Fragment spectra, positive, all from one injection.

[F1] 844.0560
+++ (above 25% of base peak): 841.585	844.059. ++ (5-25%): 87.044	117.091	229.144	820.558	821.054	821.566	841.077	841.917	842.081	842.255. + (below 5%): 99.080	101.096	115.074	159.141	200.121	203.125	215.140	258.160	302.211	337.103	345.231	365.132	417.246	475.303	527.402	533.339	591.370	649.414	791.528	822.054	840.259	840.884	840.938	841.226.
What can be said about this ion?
Fragments with one fitting formula: 117.091 C6H13O2+, 101.096 C6H13O+, 87.044 C4H7O2+. RT = 552 s

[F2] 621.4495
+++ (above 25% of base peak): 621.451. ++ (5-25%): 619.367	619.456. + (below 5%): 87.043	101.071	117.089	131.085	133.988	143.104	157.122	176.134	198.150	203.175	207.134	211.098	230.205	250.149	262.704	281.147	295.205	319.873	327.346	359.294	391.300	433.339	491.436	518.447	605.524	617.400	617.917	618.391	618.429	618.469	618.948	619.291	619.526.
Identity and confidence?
Ion formula probably C38H62NaO5+. Another ion of the same compound would help confirm this. RT = 550 s

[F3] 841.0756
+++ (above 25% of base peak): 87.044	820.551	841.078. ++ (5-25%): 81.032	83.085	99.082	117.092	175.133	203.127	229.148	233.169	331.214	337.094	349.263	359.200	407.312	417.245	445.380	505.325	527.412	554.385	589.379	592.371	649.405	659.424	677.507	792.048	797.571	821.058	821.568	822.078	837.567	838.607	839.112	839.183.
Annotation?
Fragments with one fitting formula: 87.044 C4H7O2+, 83.085 C6H11+. RT = 553 s

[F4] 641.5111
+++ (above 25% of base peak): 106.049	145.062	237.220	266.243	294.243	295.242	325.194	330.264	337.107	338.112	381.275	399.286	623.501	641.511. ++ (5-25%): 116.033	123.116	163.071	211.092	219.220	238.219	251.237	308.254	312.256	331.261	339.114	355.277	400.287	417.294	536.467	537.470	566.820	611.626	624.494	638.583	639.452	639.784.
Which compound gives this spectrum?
C36H69N2O7+; most likely C36H68N2O7 as [M+H]+. No structure assigned. Likely class: Carboxylic acids and derivatives. RT = 551 s.
Structure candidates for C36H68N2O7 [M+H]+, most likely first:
  Topostin D (D640), CCCCCCCCCCCCCC(CC(=O)NCC(=O)NC(CO)C(=O)O)OC(=O)CCCCCCCCCCCC(C)C (0.14)
  CC(C)CCCCCCCCCCCC(=O)OC(CCCCCCCCCCC(C)C)CC(=O)NCC(=O)NC(CO)C(=O)O (0.14)
  NAGlySer 15:0/16:0, CCCCCCCCCCCCCCC(=O)OC(CCCCCCCC)CCCCCCC(=O)NCC(=O)NC(CO)C(=O)O (0.04)
  not listed (0.68)
Fragment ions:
  641.511: C36H69N2O7+ precursor
  623.501: C36H67N2O6+ (loss of H2O)
  536.467: C33H62NO4+
  417.294: C21H41N2O6+
  399.286: C21H39N2O5+
  381.275: C21H37N2O4+
  331.261: C22H35O2+
  330.264: C18H36NO4+
  325.194: C25H25+
  312.256: C21H32N2+•
  295.242: C22H31+
  294.243: C18H32NO2+
  251.237: C17H31O+
  237.220: C16H29O+
  211.092: C6H15N2O6+
  163.071: C5H11N2O4+
  123.116: C9H15+
  106.049: C3H8NO3+

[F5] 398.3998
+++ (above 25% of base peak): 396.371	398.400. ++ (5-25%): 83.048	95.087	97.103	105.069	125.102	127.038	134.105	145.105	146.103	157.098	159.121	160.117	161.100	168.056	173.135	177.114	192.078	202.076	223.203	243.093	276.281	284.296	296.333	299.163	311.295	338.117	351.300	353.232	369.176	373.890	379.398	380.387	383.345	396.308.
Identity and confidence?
Ion formula probably C25H52NO2+. RT = 554 s

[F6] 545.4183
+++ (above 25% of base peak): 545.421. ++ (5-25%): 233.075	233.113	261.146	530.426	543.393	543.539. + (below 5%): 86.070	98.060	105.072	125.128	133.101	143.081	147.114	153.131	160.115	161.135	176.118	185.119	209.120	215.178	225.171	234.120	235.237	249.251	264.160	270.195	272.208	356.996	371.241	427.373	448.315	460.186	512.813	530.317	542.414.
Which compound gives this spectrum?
Ion formula probably C34H57O5+. This scan alone may not settle the call. RT = 554 s

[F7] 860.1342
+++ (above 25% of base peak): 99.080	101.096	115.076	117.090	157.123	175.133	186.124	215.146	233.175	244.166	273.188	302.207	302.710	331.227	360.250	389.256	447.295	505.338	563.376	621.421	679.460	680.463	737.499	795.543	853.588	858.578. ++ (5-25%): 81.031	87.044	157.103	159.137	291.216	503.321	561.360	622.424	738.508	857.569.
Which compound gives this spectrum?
Fragments with one fitting formula: 115.076 C6H11O2+, 101.096 C6H13O+, 87.044 C4H7O2+. RT = 548 s

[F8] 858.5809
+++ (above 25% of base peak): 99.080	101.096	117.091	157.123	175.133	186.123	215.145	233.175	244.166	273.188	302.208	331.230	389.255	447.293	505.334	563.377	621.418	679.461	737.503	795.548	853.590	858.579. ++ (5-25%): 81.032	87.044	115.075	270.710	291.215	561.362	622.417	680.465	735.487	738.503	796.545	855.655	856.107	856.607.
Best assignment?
Fragments with one fitting formula: 157.123 C9H17O2+, 101.096 C6H13O+, 87.044 C4H7O2+. RT = 551 s

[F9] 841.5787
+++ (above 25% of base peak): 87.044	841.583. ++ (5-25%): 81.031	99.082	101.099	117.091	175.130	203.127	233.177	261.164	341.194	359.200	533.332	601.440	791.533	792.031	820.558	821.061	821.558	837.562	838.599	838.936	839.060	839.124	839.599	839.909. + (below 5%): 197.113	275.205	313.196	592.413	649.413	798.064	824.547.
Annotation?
Fragments with one fitting formula: 117.091 C6H13O2+, 87.044 C4H7O2+. RT = 552 s

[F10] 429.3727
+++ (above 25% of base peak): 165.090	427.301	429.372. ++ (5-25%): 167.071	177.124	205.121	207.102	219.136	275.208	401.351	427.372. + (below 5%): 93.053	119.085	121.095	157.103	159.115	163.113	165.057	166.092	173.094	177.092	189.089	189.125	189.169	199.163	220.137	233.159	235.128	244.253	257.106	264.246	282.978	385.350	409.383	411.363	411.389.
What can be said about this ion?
Ion formula probably C29H49O2+. RT = 553 s

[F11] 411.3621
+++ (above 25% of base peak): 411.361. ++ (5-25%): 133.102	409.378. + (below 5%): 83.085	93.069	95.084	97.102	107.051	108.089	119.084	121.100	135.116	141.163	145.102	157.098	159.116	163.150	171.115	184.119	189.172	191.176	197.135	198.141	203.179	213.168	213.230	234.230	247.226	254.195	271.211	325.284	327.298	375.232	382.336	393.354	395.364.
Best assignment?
Ion formula probably C29H47O+. RT = 549 s

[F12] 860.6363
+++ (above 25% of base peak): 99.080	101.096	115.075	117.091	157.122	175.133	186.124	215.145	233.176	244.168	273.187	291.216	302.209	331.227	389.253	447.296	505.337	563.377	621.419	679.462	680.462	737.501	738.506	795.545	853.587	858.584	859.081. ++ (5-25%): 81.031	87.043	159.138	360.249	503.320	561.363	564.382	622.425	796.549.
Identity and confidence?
Fragments with one fitting formula: 159.138 C9H19O2+, 117.091 C6H13O2+. RT = 550 s

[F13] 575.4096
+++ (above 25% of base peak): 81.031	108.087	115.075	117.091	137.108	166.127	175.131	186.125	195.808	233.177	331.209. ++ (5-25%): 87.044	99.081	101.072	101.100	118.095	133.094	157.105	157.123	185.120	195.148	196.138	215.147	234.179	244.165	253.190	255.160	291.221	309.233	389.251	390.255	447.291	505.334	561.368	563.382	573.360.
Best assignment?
Fragments with one fitting formula: 157.123 C9H17O2+, 137.108 C8H13N2+, 117.091 C6H13O2+, 101.072 C4H9N2O+, 99.081 C6H11O+, 87.044 C4H7O2+. RT = 549 s

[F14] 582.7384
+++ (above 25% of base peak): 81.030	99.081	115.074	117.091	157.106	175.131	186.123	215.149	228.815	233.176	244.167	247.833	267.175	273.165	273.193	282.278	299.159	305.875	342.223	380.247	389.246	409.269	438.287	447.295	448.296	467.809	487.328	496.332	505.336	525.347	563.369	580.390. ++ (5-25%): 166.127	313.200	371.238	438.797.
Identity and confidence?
Fragments with one fitting formula: 117.091 C6H13O2+, 99.081 C6H11O+. RT = 551 s

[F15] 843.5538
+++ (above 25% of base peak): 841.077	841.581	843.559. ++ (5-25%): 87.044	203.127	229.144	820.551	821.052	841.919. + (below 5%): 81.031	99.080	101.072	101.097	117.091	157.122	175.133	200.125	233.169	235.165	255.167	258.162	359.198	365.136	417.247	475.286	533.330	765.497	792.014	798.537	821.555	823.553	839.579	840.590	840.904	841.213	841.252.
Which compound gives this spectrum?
Fragments with one fitting formula: 101.097 C6H13O+, 87.044 C4H7O2+. RT = 550 s

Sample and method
Sample origin: Homo sapiens
Acquired on: maXis
Material: feces
Project: Danone fermentation study
Keywords: fecal, fermentation, fermented foods
MassIVE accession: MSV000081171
